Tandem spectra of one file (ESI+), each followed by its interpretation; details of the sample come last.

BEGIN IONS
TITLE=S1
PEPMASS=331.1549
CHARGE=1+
212.1178 999 C13H14N3+
94.0654 848 C6H8N+
119.0604 367 C7H7N2+
238.0969 188 C14H12N3O+
213.1211 155
195.0914 122 C13H11N2+
137.0708 101 C7H9N2O+
98.9844 89
331.1553 65 C20H19N4O+ (precursor)
88.0220 58
END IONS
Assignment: Tentative composition C20H19N4O+. It comes off at 3720 s.
Candidates for C20H18N4O [M+H]+, with the chance of each: 1-(N,N'-diphenylcarbamimidoyl)-3-phenylurea, O=C(NC(=Nc1ccccc1)Nc1ccccc1)Nc1ccccc1: 0.34; something else: 0.66

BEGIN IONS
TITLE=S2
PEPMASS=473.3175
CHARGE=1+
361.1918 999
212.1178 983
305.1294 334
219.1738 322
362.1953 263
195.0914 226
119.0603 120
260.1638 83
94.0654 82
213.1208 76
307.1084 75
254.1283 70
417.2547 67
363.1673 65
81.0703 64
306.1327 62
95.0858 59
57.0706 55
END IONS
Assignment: By mass alone: 119.0603 C7H7N2+, 95.0858 C7H11+, 94.0654 C6H8N+, 81.0703 C6H9+. It comes off at 3720 s.

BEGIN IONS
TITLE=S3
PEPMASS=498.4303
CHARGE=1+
219.1739 999 C15H23O+
220.1773 161
74.0969 138 C4H12N+
89.0601 123
133.0858 73
END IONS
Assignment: Tentative composition C33H56NO2+. It comes off at 3721 s.

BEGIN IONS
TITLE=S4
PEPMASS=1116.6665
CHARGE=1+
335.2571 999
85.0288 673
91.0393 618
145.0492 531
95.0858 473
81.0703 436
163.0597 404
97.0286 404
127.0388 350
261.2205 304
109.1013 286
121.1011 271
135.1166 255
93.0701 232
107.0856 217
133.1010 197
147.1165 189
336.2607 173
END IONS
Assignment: By mass alone: 135.1166 C10H15+, 133.1010 C10H13+, 127.0388 C6H7O3+, 121.1011 C9H13+, 109.1013 C8H13+, 107.0856 C8H11+, 97.0286 C5H5O2+, 95.0858 C7H11+, 93.0701 C7H9+, 91.0393 C3H7O3+, 85.0288 C4H5O2+, 81.0703 C6H9+. It comes off at 3723 s.

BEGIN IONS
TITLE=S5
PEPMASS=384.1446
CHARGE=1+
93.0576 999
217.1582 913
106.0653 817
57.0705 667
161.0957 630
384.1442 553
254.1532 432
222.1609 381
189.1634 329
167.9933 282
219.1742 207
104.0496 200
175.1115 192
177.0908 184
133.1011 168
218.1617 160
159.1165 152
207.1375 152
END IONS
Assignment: By mass alone: 159.1165 C12H15+, 133.1011 C10H13+, 106.0653 C7H8N+, 104.0496 C7H6N+. It comes off at 3723 s.

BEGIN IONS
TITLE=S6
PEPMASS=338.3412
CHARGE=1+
83.0859 999 C6H11+
97.1014 908 C7H13+
69.0704 792 C5H9+
338.3406 785 C22H44NO+ (precursor)
57.0705 720 C4H9+
95.0858 704 C7H11+
256.2628 690 C16H34NO+
81.0703 634 C6H9+
109.1013 479 C8H13+
71.0860 467 C5H11+
111.1169 459 C8H15+
135.1167 438 C10H15+
121.1011 396 C9H13+
88.0219 378
114.0914 326 C6H12NO+
100.0759 312 C5H10NO+
149.1323 312 C11H17+
85.1016 301 C6H13+
END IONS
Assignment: Probably FA 22:1 amide, C22H43NO, as [M+H]+. It comes off at 3724 s.

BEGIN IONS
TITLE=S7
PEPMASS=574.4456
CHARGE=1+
219.1739 999 C15H23O+
93.0702 699 C7H9+
81.0703 609 C6H9+
95.0858 537 C7H11+
107.0857 521 C8H11+
161.1322 468 C12H17+
121.1011 439 C9H13+
105.0700 404 C8H9+
119.0856 370 C9H11+
109.1013 351 C8H13+
133.1009 347 C10H13+
85.0652 340 C5H9O+
159.1167 332 C12H15+
220.1772 300
135.1166 246 C10H15+
67.0548 243 C5H7+
145.1010 232 C11H13+
79.0547 190 C6H7+
END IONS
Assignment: Likely formula C35H56O5 ([M+NH4]+, ion C35H60NO5+). It comes off at 3724 s.

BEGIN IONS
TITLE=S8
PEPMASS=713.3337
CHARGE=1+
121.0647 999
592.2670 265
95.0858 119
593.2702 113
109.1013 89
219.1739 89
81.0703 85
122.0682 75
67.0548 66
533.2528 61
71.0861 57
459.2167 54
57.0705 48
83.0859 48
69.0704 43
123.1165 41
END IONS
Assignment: By mass alone: 121.0647 C8H9O+, 109.1013 C8H13+, 95.0858 C7H11+, 81.0703 C6H9+, 71.0861 C5H11+. It comes off at 3724 s.

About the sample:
Sample origin: Nelumbo nucifera
Mass spectrometer: Q Exactive
Study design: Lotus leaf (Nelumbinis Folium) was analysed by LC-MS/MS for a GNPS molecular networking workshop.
Material: leaf
Method: Q Exactive
Dataset: Workshop molecular network
MassIVE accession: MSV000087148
